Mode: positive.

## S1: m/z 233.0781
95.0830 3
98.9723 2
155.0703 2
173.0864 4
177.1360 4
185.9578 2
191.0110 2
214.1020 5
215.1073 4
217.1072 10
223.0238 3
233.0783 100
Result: Ion formula probably C11H14NaO4+. This ion alone may not settle the call. Retention time: 4.0 min.

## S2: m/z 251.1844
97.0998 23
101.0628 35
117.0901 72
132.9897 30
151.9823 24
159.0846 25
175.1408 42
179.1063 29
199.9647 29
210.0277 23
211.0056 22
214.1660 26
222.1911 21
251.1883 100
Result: No confident formula. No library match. Retention time: 6.0 min.

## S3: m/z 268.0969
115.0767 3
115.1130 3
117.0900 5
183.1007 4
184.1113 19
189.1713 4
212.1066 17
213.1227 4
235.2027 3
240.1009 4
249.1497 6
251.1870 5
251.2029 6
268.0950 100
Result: Ion formula probably C16H14NO3+. Retention time: 4.8 min.

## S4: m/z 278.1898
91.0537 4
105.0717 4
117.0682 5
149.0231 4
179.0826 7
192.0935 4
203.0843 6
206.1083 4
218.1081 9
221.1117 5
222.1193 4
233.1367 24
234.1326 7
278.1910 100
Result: Ion formula C20H24N+; adduct and structure open. Retention time: 4.6 min.

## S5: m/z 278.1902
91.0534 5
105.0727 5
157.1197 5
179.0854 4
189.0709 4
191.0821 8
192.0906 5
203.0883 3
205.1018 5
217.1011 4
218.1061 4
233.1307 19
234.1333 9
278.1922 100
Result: Ion formula C20H24N+; adduct and structure open. Retention time: 4.6 min.

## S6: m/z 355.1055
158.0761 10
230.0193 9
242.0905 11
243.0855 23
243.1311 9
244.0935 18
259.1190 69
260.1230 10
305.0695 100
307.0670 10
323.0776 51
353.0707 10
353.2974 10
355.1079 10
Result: Ion formula probably C17H15F4N2O2+. Retention time: 4.0 min.
Annotated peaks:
305.0695 C16H9F4N2+ (CH6O2 lost)
307.0670 C15H10F3N2O2+ (C2H5F lost)
323.0776 C16H11F4N2O+ (CH4O lost)
355.1079 C17H15F4N2O2+ precursor

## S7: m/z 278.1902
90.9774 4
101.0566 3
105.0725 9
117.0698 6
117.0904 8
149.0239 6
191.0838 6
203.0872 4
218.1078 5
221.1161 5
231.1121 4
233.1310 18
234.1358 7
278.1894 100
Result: Ion formula C20H24N+; adduct and structure open. Retention time: 4.6 min.

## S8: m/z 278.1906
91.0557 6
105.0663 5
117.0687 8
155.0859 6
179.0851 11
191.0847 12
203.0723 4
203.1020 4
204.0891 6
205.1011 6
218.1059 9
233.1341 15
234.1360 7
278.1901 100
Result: Ion formula C20H24N+; adduct and structure open. Retention time: 4.6 min.

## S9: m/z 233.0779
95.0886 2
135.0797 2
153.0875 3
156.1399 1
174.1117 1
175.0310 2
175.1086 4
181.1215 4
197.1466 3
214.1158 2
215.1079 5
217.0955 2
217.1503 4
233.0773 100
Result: Ion formula probably C11H14NaO4+. A better scan would help confirm this. Retention time: 5.0 min.

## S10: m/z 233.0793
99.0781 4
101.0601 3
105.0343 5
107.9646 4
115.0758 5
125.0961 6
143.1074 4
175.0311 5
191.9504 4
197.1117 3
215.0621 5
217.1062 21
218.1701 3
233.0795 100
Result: By mass alone: 115.0758 C6H11O2+. No confident formula. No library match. Retention time: 3.9 min.

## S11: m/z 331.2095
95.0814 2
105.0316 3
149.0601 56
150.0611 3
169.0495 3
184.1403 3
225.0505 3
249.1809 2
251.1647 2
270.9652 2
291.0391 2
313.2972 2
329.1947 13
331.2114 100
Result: Ranked ion formulas (unconfirmed): C17H31O6+ (score 0.10, explains 37%). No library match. Retention time: 5.8 min.

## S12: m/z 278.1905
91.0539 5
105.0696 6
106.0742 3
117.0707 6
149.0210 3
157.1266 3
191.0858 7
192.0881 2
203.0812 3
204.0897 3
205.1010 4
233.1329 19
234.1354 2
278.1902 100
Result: Ion formula C20H24N+; adduct and structure open. A better scan would help confirm this. Retention time: 4.5 min.
Annotated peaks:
91.0539 C7H7+
105.0696 C8H9+
117.0707 C9H9+
191.0858 C15H11+ (C5H13N lost)
205.1010 C16H13+ (C4H11N lost)
233.1329 C18H17+ (C2H7N lost)
278.1902 C20H24N+ precursor

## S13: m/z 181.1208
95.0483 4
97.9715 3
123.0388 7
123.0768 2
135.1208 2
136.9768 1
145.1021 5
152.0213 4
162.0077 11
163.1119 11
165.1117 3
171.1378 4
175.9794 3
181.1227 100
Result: Ion formula C11H17O2+; adduct and structure open. A better scan would help confirm this. Retention time: 4.3 min.

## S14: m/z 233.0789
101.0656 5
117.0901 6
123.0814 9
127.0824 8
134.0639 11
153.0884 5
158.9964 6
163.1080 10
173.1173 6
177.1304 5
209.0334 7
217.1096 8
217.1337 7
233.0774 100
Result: Ion formula probably C11H14NaO4+. This ion alone may not settle the call. Retention time: 4.1 min.

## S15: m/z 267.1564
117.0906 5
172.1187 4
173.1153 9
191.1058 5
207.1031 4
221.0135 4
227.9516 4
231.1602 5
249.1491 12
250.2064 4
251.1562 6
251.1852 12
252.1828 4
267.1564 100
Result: Ion formula probably C13H24NaO4+. A better scan would help confirm this. Retention time: 4.3 min.

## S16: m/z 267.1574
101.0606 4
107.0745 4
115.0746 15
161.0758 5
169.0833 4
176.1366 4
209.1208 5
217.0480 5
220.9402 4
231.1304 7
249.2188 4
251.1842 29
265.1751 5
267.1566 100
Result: Ion formula probably C15H23O4+. A better scan would help confirm this. Retention time: 4.4 min.

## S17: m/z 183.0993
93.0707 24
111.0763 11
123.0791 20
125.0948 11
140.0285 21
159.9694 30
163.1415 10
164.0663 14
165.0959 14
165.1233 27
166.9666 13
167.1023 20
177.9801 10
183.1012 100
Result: Precursor loses C2H4O2 to 123.0791. No confident formula. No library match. Retention time: 3.9 min.

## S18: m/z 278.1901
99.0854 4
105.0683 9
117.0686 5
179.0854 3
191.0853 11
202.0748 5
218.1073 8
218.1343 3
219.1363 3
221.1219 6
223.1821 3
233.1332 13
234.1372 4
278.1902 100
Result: Ion formula C20H24N+; adduct and structure open. Retention time: 4.6 min.

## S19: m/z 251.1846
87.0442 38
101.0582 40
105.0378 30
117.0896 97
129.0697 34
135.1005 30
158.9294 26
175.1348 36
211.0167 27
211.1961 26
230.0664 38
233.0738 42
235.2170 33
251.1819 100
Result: By mass alone: 135.1005 C6H15O3+. No confident formula. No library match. Retention time: 5.8 min.

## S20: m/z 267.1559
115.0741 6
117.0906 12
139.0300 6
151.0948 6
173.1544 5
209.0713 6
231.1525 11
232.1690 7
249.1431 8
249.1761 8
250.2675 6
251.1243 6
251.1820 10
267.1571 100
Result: Ion formula probably C13H24NaO4+. A better scan would help confirm this. Retention time: 4.4 min.

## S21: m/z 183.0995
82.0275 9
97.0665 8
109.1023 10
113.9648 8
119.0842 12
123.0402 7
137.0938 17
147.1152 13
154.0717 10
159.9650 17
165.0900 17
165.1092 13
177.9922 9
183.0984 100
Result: Precursor loses H2O to 165.0900, CH2O2 to 137.0938, CH2O2 + H2O to 119.0842. No confident formula. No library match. Retention time: 3.9 min.

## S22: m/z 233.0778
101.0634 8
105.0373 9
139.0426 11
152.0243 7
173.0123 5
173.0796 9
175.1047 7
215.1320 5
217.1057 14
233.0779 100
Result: Ion formula probably C11H14NaO4+. A better scan would help confirm this. Retention time: 5.7 min.

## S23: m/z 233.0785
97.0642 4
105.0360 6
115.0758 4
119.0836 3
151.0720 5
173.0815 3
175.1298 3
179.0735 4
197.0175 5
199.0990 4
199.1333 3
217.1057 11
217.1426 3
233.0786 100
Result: Ion formula probably C11H14NaO4+. This ion alone may not settle the call. Retention time: 4.0 min.

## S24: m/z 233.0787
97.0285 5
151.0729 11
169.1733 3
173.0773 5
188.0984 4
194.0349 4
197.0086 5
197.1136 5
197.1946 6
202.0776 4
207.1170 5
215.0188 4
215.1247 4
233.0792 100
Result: Ion formula probably C11H14NaO4+. A better scan would help confirm this. Retention time: 5.8 min.

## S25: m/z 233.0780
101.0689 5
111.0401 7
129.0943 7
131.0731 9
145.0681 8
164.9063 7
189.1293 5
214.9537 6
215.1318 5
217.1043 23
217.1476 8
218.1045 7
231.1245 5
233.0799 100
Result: Ion formula probably C11H14NaO4+. This ion alone may not settle the call. Retention time: 4.1 min.

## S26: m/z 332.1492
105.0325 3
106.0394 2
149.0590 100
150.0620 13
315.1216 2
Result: Ion formula C18H22NO5+; adduct and structure open. A better scan would help confirm this. Retention time: 4.9 min.
Annotated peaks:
149.0590 C9H9O2+

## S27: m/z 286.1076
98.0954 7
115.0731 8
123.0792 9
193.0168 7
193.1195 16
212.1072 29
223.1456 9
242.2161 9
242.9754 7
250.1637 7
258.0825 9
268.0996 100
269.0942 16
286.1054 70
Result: Ion formula probably C16H16NO4+. Retention time: 4.8 min.

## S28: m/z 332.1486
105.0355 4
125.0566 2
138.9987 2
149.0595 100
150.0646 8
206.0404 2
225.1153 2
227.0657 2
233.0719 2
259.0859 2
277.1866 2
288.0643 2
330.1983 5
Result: Ion formula probably C18H22NO5+. A better scan would help confirm this. Retention time: 4.1 min.
Annotated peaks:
149.0595 C9H9O2+

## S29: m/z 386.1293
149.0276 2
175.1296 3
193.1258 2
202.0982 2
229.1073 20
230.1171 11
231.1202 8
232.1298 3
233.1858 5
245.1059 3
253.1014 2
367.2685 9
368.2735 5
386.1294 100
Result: Ion C18H20N5O3S+, likely [M+H]+ of C18H19N5O3S; structure open. A better scan would help confirm this. Retention time: 5.0 min.
Annotated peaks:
149.0276 C5H9O3S+
202.0982 C11H12N3O+
229.1073 C12H13N4O+
230.1171 C14H16NO2+
231.1202 C15H19S+
253.1014 C12H17N2O2S+
386.1294 C18H20N5O3S+ precursor
Chance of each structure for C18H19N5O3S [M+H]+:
COc1ccc(C)c(Nc2nccnc2NS(=O)(=O)c2cccc(N)c2)c1, p=0.11
Nc1ccc(S(=O)(=O)Nc2nc3ccccc3nc2N2CCOCC2)cc1, p=0.03
other, p=0.86

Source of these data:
Mass spectrometer: maXis
Preparation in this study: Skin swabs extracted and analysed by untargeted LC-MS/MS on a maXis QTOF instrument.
Run type: pooled QC
Project: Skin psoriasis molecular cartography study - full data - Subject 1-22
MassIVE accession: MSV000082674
